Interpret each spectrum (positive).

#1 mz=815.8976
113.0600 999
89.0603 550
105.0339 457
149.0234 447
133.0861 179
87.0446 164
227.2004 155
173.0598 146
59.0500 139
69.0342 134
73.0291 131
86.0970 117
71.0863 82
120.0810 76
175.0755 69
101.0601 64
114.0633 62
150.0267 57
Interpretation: By mass alone: 89.0603 C4H9O2+, 87.0446 C4H7O2+, 86.0970 C5H12N+, 73.0291 C3H5O2+, 71.0863 C5H11+, 59.0500 C3H7O+. No formula scored well. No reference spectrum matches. Retention 26.3 min.

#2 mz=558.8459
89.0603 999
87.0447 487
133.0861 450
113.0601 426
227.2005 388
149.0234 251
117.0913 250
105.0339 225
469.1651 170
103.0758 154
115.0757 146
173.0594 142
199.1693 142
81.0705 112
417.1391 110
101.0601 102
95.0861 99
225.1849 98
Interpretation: By mass alone: 89.0603 C4H9O2+, 87.0447 C4H7O2+, 81.0705 C6H9+. No formula scored well. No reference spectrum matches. Retention 26.3 min.

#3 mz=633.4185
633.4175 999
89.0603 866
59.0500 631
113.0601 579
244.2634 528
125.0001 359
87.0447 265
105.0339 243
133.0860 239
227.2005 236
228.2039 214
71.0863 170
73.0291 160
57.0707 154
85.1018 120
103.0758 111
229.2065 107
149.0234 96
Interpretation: Tentatively CCCCCCCCCCCC(=O)OCCOCCOCCOCCOCCOCCOCCOCCOCCOC or a related isomer (C31H62O11, [M+Na]+). Another ion of the same compound would help confirm this. (p = 0.60). Retention 26.3 min.
Assigned peaks: 57.0707 = C4H9+; 59.0500 = C3H7O+; 71.0863 = C5H11+; 73.0291 = C3H5O2+; 85.1018 = C6H13+; 87.0447 = C4H7O2+; 89.0603 = C4H9O2+; 103.0758 = C5H11O2+; 105.0339 = C7H5O+; 113.0601 = C6H9O2+; 227.2005 = C14H27O2+; 633.4175 = precursor

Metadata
Species: Theonella swinhoei
Acquired on: Q Exactive
Strain: yellow chemotype
Dataset: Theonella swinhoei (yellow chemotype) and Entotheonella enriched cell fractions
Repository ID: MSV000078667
